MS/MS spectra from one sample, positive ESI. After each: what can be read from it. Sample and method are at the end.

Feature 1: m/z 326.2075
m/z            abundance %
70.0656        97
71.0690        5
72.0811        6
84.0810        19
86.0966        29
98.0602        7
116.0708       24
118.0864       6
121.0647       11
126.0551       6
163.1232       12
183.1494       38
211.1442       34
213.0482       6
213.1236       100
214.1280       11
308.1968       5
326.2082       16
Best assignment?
Tentatively Ile-Pro-Pro, CCC(C)C(N)C(=O)N1CCCC1C(=O)N1CCCC1C(=O)O or a related isomer (C16H27N3O4, [M+H]+). (p = 0.54). Retention 46 s.
Peak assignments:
- m/z 326.2082 C16H28N3O4+ precursor
- m/z 308.1968 C16H26N3O3+ (loss of H2O)
- m/z 213.1236 C10H17N2O3+ (loss of C6H11NO)
- m/z 211.1442 C11H19N2O2+ (loss of C5H9NO2)
- m/z 183.1494 C10H19N2O+ (loss of C6H9NO3)
- m/z 163.1232 C10H15N2+ (loss of C6H13NO4)
- m/z 126.0551 C6H8NO2+
- m/z 121.0647 C8H9O+
- m/z 118.0864 C5H12NO2+
- m/z 116.0708 C5H10NO2+
- m/z 98.0602 C5H8NO+
- m/z 86.0966 C5H12N+
- m/z 84.0810 C5H10N+
- m/z 72.0811 C4H10N+
- m/z 70.0656 C4H8N+
Candidates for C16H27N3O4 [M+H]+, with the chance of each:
- 0.54 Ile-Pro-Pro, CCC(C)C(N)C(=O)N1CCCC1C(=O)N1CCCC1C(=O)O
- 0.13 Leu-Pro-Pro, CC(C)CC(N)C(=O)N1CCCC1C(=O)N1CCCC1C(=O)O
- 0.33 none of these

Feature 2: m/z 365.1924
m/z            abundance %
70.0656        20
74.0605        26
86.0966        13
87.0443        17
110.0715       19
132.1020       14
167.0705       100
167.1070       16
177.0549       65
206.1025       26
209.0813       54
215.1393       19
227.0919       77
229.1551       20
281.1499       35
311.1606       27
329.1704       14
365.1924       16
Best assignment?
C15H29N2O8+; most likely C15H28N2O8 as [M+H]+. No structure assigned. A better scan would help confirm this. (p = 0.76). Retention 40 s.
Peak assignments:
- m/z 365.1924 C15H29N2O8+ precursor
- m/z 329.1704 C15H25N2O6+ (loss of 2 H2O)
- m/z 311.1606 C15H23N2O5+ (loss of 3 H2O)
- m/z 281.1499 C14H21N2O4+ (loss of CH8O4)
- m/z 229.1551 C11H21N2O3+ (loss of C4H8O5)
- m/z 215.1393 C10H19N2O3+ (loss of C5H10O5)
- m/z 206.1025 C8H16NO5+ (loss of C7H13NO3)
- m/z 177.0549 C10H9O3+ (loss of C5H20N2O5)
- m/z 167.1070 C10H15O2+ (loss of C5H14N2O6)
- m/z 167.0705 C9H11O3+ (loss of C6H18N2O5)
- m/z 132.1020 C6H14NO2+
- m/z 87.0443 C4H7O2+
- m/z 86.0966 C5H12N+
- m/z 74.0605 C3H8NO+
- m/z 70.0656 C4H8N+

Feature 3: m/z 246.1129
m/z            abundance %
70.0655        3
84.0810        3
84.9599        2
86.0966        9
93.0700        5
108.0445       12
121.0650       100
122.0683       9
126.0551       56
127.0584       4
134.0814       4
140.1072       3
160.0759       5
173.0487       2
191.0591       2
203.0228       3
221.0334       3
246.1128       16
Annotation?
Ion formula probably C14H16NO3+. (p = 0.83). Retention 51 s.
Peak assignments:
- m/z 246.1128 C14H16NO3+ precursor
- m/z 160.0759 C10H10NO+ (loss of C4H6O2)
- m/z 126.0551 C6H8NO2+ (loss of C8H8O)
- m/z 121.0650 C8H9O+ (loss of C6H7NO2)
- m/z 108.0445 C6H6NO+ (loss of C8H10O2)
- m/z 93.0700 C7H9+ (loss of C7H7NO3)

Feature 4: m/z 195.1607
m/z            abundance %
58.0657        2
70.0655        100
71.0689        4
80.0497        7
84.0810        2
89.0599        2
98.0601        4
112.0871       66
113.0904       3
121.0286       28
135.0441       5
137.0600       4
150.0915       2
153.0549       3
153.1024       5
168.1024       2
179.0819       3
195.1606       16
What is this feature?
Ion formula probably C10H19N4+. (p = 0.53). Retention 49 s.
Peak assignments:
- m/z 195.1606 C10H19N4+ precursor
- m/z 112.0871 C5H10N3+ (loss of C5H9N)
- m/z 80.0497 C5H6N+ (loss of C5H13N3)
- m/z 70.0655 C4H8N+ (loss of C6H11N3)

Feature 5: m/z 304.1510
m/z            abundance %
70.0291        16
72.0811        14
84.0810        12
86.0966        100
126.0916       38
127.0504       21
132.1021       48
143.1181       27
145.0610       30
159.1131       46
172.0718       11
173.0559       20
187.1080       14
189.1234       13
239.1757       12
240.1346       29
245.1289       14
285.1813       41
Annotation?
C12H22N3O6+; most likely C12H21N3O6 as [M+H]+. No structure assigned. A better scan would help confirm this. (p = 0.93). Retention 47 s.
Peak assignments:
- m/z 240.1346 C11H18N3O3+ (loss of CH2O2 + H2O)
- m/z 189.1234 C8H17N2O3+ (loss of C4H5NO3)
- m/z 187.1080 C8H15N2O3+ (loss of C4H7NO3)
- m/z 173.0559 C6H9N2O4+ (loss of C6H13NO2)
- m/z 172.0718 C6H10N3O3+ (loss of C6H12O3)
- m/z 159.1131 C7H15N2O2+ (loss of C5H7NO4)
- m/z 145.0610 C5H9N2O3+ (loss of C7H13NO3)
- m/z 143.1181 C7H15N2O+ (loss of C5H7NO5)
- m/z 132.1021 C6H14NO2+ (loss of C6H8N2O4)
- m/z 127.0504 C5H7N2O2+ (loss of C7H15NO4)
- m/z 126.0916 C7H12NO+ (loss of C5H10N2O5)
- m/z 86.0966 C5H12N+
- m/z 84.0810 C5H10N+
- m/z 72.0811 C4H10N+
- m/z 70.0291 C3H4NO+

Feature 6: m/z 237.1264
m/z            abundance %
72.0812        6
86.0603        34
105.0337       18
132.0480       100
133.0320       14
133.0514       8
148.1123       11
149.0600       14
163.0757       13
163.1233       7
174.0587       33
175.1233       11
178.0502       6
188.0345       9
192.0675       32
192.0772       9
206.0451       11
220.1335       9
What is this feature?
Precursor loses C2H7N to 192.0675. By mass alone: 86.0603 C4H8NO+, 72.0812 C4H10N+. Candidate ion formulas, none certain: C9H21N2O3S+ (45% of fragment height). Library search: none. Retention 48 s.

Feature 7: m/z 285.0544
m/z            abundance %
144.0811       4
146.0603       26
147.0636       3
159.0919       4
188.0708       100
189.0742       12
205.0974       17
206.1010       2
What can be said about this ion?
Likely 3-(1H-indol-3-yl)-2-(sulfoamino)propanoic acid, O=C(O)C(Cc1c[nH]c2ccccc12)NS(=O)(=O)O (C11H12N2O5S, [M+H]+). (p = 0.71). Retention 41 s.
Peak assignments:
- m/z 205.0974 C11H13N2O2+ from *NC(Cc1c[nH]c2ccccc12)C(=O)O
- m/z 188.0708 C11H10NO2+ from *C(Cc1c[nH]c2ccccc12)C(=O)O
- m/z 159.0919 C10H11N2+ tryptophan immonium
- m/z 146.0603 C9H8NO+ (loss of C2H5NO4S)
Candidates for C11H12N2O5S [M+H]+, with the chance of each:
- 0.71 3-(1H-indol-3-yl)-2-(sulfoamino)propanoic acid, O=C(O)C(Cc1c[nH]c2ccccc12)NS(=O)(=O)O
- 0.29 none of these

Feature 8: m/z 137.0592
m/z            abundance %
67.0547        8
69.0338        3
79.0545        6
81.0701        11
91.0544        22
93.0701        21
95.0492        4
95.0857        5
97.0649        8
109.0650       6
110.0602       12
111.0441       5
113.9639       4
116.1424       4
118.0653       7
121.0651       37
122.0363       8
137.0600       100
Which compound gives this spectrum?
The ion is C8H9O2+. (p = 1.00). Retention 52 s.
Peak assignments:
- m/z 137.0600 C8H9O2+ precursor
- m/z 122.0363 C7H6O2+•
- m/z 111.0441 C6H7O2+ (loss of C2H2)
- m/z 109.0650 C7H9O+ (loss of CO)
- m/z 95.0492 C6H7O+ (loss of C2H2O)
- m/z 93.0701 C7H9+ (loss of CO2)
- m/z 91.0544 C7H7+ (loss of CH2O2)
- m/z 81.0701 C6H9+ (loss of C2O2)
- m/z 79.0545 C6H7+ (loss of C2H2O2)
- m/z 69.0338 C4H5O+ (loss of C4H4O)
- m/z 67.0547 C5H7+ (loss of C3H2O2)

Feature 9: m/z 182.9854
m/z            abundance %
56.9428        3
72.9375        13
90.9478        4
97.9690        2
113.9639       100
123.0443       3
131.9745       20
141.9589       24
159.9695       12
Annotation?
Reads as inorganic or metal-containing ion. (p = 0.80). Retention 42 s.

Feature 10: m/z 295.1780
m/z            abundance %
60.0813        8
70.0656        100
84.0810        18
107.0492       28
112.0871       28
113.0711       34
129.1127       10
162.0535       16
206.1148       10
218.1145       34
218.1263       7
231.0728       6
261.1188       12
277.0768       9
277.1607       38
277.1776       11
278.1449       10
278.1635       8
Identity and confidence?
By mass alone: 113.0711 C5H9N2O+, 112.0871 C5H10N3+, 107.0492 C7H7O+, 84.0810 C5H10N+, 70.0656 C4H8N+, 60.0813 C3H10N+. Possible markers: 84.0810 (lysine or pipecolate immonium), 70.0656 (proline immonium). Formula: undetermined. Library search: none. Retention 47 s.

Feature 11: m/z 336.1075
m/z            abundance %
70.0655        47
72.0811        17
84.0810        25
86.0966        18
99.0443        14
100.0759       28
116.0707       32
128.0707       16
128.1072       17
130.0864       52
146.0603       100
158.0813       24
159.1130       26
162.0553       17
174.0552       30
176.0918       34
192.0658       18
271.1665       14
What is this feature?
Precursor loses C6H10O5 to 174.0552. By mass alone: 159.1130 C7H15N2O2+, 158.0813 C7H12NO3+, 130.0864 C6H12NO2+, 128.1072 C7H14NO+, 128.0707 C6H10NO2+, 116.0707 C5H10NO2+, 100.0759 C5H10NO+, 99.0443 C5H7O2+, 86.0966 C5H12N+, 84.0810 C5H10N+, 72.0811 C4H10N+, 70.0655 C4H8N+. Possible markers: 86.0966 (leucine or isoleucine immonium), 84.0810 (lysine or pipecolate immonium), 70.0655 (proline immonium). Candidate ion formulas, none certain: C16H18NO7+ (91% of fragment height). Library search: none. Retention 53 s.

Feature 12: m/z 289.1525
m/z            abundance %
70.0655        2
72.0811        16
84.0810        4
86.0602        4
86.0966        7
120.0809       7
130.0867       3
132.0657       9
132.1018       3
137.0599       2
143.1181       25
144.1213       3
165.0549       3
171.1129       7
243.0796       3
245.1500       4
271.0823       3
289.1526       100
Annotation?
Likely COc1cc(CCC(=O)NCCCCN)ccc1O (C14H22N2O3, [M+Na]+). This ion alone may not settle the call. (p = 0.72). Retention 53 s.
Peak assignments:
- m/z 289.1526 C14H22N2NaO3+ precursor
- m/z 171.1129 C8H15N2O2+ (loss of C6H7NaO)
- m/z 165.0549 C9H9O3+ (loss of C5H13N2Na)
- m/z 143.1181 C7H15N2O+ from *CCC(=O)NCCCCN
- m/z 137.0599 C8H9O2+ from *Cc1ccc(O)c(OC)c1
- m/z 132.1018 C6H14NO2+ (loss of C8H8NNaO)
- m/z 132.0657 C5H10NO3+ (loss of C9H12NNa)
- m/z 130.0867 C6H12NO2+ (loss of C8H10NNaO)
- m/z 120.0809 C8H10N+ (loss of C6H12NNaO3)
- m/z 86.0966 C5H12N+
- m/z 86.0602 C4H8NO+
- m/z 84.0810 C5H10N+
- m/z 72.0811 C4H10N+ from *CCCCN
- m/z 70.0655 C4H8N+

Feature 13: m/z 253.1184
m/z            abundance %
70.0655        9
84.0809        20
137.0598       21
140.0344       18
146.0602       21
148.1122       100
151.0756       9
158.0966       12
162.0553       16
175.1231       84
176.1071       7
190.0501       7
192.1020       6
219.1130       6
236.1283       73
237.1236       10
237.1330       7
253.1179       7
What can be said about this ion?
Ion formula probably C12H17N2O4+. (p = 0.81). Retention 45 s.
Peak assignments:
- m/z 253.1179 C12H17N2O4+ precursor
- m/z 192.1020 C11H14NO2+ (loss of CH3NO2)
- m/z 190.0501 C10H8NO3+ (loss of C2H9NO)
- m/z 176.1071 C11H14NO+ (loss of CH3NO3)
- m/z 175.1231 C11H15N2+ (loss of CH2O4)
- m/z 162.0553 C9H8NO2+ (loss of C3H9NO2)
- m/z 158.0966 C11H12N+ (loss of CH5NO4)
- m/z 151.0756 C9H11O2+ (loss of C3H6N2O2)
- m/z 148.1122 C10H14N+ (loss of C2H3NO4)
- m/z 146.0602 C9H8NO+ (loss of C3H9NO3)
- m/z 140.0344 C6H6NO3+ (loss of C6H11NO)
- m/z 137.0598 C8H9O2+ (loss of C4H8N2O2)
- m/z 84.0809 C5H10N+ (loss of C7H7NO4)
- m/z 70.0655 C4H8N+ (loss of C8H9NO4)

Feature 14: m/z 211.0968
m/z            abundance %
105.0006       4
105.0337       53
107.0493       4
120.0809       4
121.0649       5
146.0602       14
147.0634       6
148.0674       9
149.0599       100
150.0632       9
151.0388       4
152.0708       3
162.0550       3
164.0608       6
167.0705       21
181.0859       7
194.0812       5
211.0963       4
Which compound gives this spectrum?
C11H15O4+; most likely C11H14O4 as [M+H]+. No structure assigned. (p = 0.79). Retention 45 s.
Peak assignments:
- m/z 211.0963 C11H15O4+ precursor
- m/z 181.0859 C10H13O3+ (loss of CH2O)
- m/z 167.0705 C9H11O3+ (loss of C2H4O)
- m/z 151.0388 C8H7O3+ (loss of C3H8O)
- m/z 149.0599 C9H9O2+ (loss of C2H6O2)
- m/z 121.0649 C8H9O+ (loss of C3H6O3)
- m/z 107.0493 C7H7O+ (loss of C4H8O3)
- m/z 105.0337 C7H5O+ (loss of C4H10O3)
Candidates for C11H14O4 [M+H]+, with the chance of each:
- 0.22 2-(2-Hydroxyethoxy)ethyl benzoate, O=C(OCCOCCO)c1ccccc1
- 0.78 none of these

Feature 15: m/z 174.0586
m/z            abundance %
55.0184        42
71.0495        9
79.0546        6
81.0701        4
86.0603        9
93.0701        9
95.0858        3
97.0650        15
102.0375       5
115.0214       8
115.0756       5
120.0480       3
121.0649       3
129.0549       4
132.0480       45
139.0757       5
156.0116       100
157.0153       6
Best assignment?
Ion formula probably C7H12NO2S+. (p = 0.54). Retention 47 s.
Peak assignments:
- m/z 132.0480 C5H10NOS+ (loss of C2H2O)
- m/z 115.0756 C6H11O2+ (loss of CHNS)
- m/z 115.0214 C5H7OS+ (loss of C2H5NO)
- m/z 102.0375 C4H8NS+ (loss of C3H4O2)
- m/z 97.0650 C6H9O+ (loss of CH3NOS)
- m/z 93.0701 C7H9+ (loss of H3NO2S)
- m/z 86.0603 C4H8NO+ (loss of C3H4OS)
- m/z 81.0701 C6H9+ (loss of CH3NO2S)
- m/z 79.0546 C6H7+ (loss of CH5NO2S)
- m/z 71.0495 C4H7O+ (loss of C3H5NOS)
- m/z 55.0184 C3H3O+ (loss of C4H9NOS)
Candidates, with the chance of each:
- 0.28 3-(2-acetamidoethylsulfanyl)propanoic acid, CC(=O)NCCSCCC(=O)O as [M+H-H2O]+
- 0.10 S-(2-acetamidoethyl) prop-2-enethioate, C=CC(=O)SCCNC(C)=O as [M+H]+
- 0.03 CC(=O)NCCSC(=O)C(C)O as [M+H-H2O]+ (in silico)
- 0.59 none of these

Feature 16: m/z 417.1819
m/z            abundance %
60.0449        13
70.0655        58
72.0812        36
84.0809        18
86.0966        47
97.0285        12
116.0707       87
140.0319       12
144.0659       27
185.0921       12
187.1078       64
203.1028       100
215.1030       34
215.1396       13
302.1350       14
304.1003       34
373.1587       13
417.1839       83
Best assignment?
By mass alone: 144.0659 C6H10NO3+, 116.0707 C5H10NO2+, 97.0285 C5H5O2+, 86.0966 C5H12N+, 84.0809 C5H10N+, 72.0812 C4H10N+, 70.0655 C4H8N+, 60.0449 C2H6NO+. Possible markers: 86.0966 (leucine or isoleucine immonium), 84.0809 (lysine or pipecolate immonium), 70.0655 (proline immonium). Formula: undetermined. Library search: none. Retention 39 s.

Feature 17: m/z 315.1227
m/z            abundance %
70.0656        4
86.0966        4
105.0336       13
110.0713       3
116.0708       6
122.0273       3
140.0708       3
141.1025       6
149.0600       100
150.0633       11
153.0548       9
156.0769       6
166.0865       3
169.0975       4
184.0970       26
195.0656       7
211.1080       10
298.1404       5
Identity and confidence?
Tentatively Diethylene glycol dibenzoate, O=C(OCCOCCOC(=O)c1ccccc1)c1ccccc1 (C18H18O5, [M+H]+). A better scan would help confirm this. (p = 0.56). Retention 44 s.
Peak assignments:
- m/z 195.0656 C10H11O4+ (loss of C8H8O)
- m/z 153.0548 C8H9O3+ (loss of C10H10O2)
- m/z 149.0600 C9H9O2+ (loss of C9H10O3)
- m/z 105.0336 C7H5O+
Candidates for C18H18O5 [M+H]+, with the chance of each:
- 0.56 Diethylene glycol dibenzoate, O=C(OCCOCCOC(=O)c1ccccc1)c1ccccc1
- 0.44 none of these

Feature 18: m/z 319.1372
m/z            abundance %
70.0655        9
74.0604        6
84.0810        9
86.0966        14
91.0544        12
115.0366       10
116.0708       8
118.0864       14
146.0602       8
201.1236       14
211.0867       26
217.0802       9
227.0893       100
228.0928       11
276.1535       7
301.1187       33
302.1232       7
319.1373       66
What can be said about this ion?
By mass alone: 118.0864 C5H12NO2+, 116.0708 C5H10NO2+, 91.0544 C7H7+, 86.0966 C5H12N+, 84.0810 C5H10N+, 74.0604 C3H8NO+, 70.0655 C4H8N+. Formula: undetermined. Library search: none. Retention 38 s.

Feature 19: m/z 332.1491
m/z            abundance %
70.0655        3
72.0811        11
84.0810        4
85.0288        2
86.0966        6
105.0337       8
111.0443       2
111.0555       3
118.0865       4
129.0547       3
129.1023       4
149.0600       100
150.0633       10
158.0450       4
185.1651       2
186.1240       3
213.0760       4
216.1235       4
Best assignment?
[M+NH4]+ of C18H18O5; probably Diethylene glycol dibenzoate, O=C(OCCOCCOC(=O)c1ccccc1)c1ccccc1 or a near isomer. Class: Benzene and substituted derivatives. (p = 0.84). Retention 49 s.
Peak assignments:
- m/z 149.0600 C9H9O2+ (loss of C9H13NO3)
- m/z 105.0337 C7H5O+
Candidates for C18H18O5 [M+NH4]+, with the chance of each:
- 0.46 Diethylene glycol dibenzoate, O=C(OCCOCCOC(=O)c1ccccc1)c1ccccc1
- 0.54 none of these

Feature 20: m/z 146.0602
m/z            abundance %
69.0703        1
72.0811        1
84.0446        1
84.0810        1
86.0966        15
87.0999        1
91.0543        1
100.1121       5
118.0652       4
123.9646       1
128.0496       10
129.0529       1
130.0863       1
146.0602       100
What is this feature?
The ion is C9H8NO+. Possibly formed in the source. Retention 44 s.

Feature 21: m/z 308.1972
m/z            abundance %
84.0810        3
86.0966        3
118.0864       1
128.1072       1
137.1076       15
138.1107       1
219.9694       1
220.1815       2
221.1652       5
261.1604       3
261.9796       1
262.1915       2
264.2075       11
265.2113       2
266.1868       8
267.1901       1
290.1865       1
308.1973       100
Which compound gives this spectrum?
The ion is C16H26N3O3+. A better scan would help confirm this. (p = 0.96). Retention 48 s.
Peak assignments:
- m/z 308.1973 C16H26N3O3+ precursor
- m/z 290.1865 C16H24N3O2+ (loss of H2O)
- m/z 266.1868 C14H24N3O2+ (loss of C2H2O)
- m/z 264.2075 C15H26N3O+ (loss of CO2)
- m/z 262.1915 C15H24N3O+ (loss of CH2O2)
- m/z 261.1604 C15H21N2O2+ (loss of CH5NO)
- m/z 221.1652 C13H21N2O+ (loss of C3H5NO2)
- m/z 220.1815 C13H22N3+ (loss of C3H4O3)
- m/z 137.1076 C8H13N2+ (loss of C8H13NO3)
- m/z 128.1072 C7H14NO+ (loss of C9H12N2O2)
- m/z 118.0864 C5H12NO2+ (loss of C11H14N2O)
- m/z 86.0966 C5H12N+
- m/z 84.0810 C5H10N+

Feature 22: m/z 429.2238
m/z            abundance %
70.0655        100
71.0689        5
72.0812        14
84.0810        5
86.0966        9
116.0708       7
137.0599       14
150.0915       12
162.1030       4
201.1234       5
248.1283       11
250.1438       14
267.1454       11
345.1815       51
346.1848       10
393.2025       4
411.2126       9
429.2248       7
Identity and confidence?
C20H33N2O8+; most likely C20H32N2O8 as [M+H]+. No structure assigned. (p = 0.90). Retention 51 s.
Peak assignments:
- m/z 429.2248 C20H33N2O8+ precursor
- m/z 411.2126 C20H31N2O7+ (loss of H2O)
- m/z 345.1815 C19H25N2O4+ (loss of CH8O4)
- m/z 250.1438 C14H20NO3+ (loss of C6H13NO5)
- m/z 248.1283 C14H18NO3+ (loss of C6H15NO5)
- m/z 201.1234 C9H17N2O3+
- m/z 150.0915 C9H12NO+
- m/z 137.0599 C8H9O2+
- m/z 116.0708 C5H10NO2+
- m/z 86.0966 C5H12N+
- m/z 84.0810 C5H10N+
- m/z 72.0812 C4H10N+
- m/z 70.0655 C4H8N+
Candidates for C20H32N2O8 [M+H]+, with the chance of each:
- 0.22 COc1cc(CCC(=O)NCCCCNCC(=O)C(O)C(O)C(O)CO)ccc1O (in silico)
- 0.78 none of these

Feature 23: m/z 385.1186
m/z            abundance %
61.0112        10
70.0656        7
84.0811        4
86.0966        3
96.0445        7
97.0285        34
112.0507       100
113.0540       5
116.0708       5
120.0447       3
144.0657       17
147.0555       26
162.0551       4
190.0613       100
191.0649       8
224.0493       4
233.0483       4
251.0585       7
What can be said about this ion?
By mass alone: 144.0657 C6H10NO3+, 112.0507 C4H6N3O+, 97.0285 C5H5O2+, 96.0445 C5H6NO+, 70.0656 C4H8N+. Candidate ion formulas, none certain: C15H21N4O6S+ (93% of fragment height). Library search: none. Retention 50 s.

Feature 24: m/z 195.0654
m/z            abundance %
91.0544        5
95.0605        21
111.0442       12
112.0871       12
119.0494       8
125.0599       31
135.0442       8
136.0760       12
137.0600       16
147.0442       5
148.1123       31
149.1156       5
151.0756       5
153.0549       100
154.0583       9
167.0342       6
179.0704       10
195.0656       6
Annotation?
C10H11O4+; most likely C10H10O4 as [M+H]+. No structure assigned. (p = 0.89). Retention 40 s.
Peak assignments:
- m/z 195.0656 C10H11O4+ precursor
- m/z 167.0342 C8H7O4+ (loss of C2H4)
- m/z 153.0549 C8H9O3+ (loss of C2H2O)
- m/z 151.0756 C9H11O2+ (loss of CO2)
- m/z 147.0442 C9H7O2+ (loss of CH4O2)
- m/z 137.0600 C8H9O2+ (loss of C2H2O2)
- m/z 135.0442 C8H7O2+ (loss of C2H4O2)
- m/z 125.0599 C7H9O2+ (loss of C3H2O2)
- m/z 119.0494 C8H7O+ (loss of C2H4O3)
- m/z 111.0442 C6H7O2+ (loss of C4H4O2)
- m/z 91.0544 C7H7+ (loss of C3H4O4)

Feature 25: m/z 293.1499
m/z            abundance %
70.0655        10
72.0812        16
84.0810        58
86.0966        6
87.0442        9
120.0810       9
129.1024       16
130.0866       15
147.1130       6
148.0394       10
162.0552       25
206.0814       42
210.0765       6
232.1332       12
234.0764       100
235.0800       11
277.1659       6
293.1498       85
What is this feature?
Ion formula probably C15H21N2O4+. This ion alone may not settle the call. (p = 0.50). Retention 50 s.
Peak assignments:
- m/z 293.1498 C15H21N2O4+ precursor
- m/z 234.0764 C12H12NO4+ (loss of C3H9N)
- m/z 232.1332 C14H18NO2+ (loss of CH3NO2)
- m/z 210.0765 C10H12NO4+ (loss of C5H9N)
- m/z 206.0814 C11H12NO3+ (loss of C4H9NO)
- m/z 162.0552 C9H8NO2+ (loss of C6H13NO2)
- m/z 148.0394 C8H6NO2+ (loss of C7H15NO2)
- m/z 147.1130 C6H15N2O2+ (loss of C9H6O2)
- m/z 130.0866 C6H12NO2+ (loss of C9H9NO2)
- m/z 129.1024 C6H13N2O+ (loss of C9H8O3)
- m/z 120.0810 C8H10N+ (loss of C7H11NO4)
- m/z 87.0442 C4H7O2+
- m/z 86.0966 C5H12N+
- m/z 84.0810 C5H10N+
- m/z 72.0812 C4H10N+
- m/z 70.0655 C4H8N+

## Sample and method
Source: Mus musculus
MS platform: Q Exactive
Study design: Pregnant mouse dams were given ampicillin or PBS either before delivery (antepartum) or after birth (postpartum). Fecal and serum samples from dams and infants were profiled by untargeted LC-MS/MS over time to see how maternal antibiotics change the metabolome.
Material: feces
Method: C18 positive mode DDA Q Exactive
Title: Maternal Infant Mouse Antibiotics
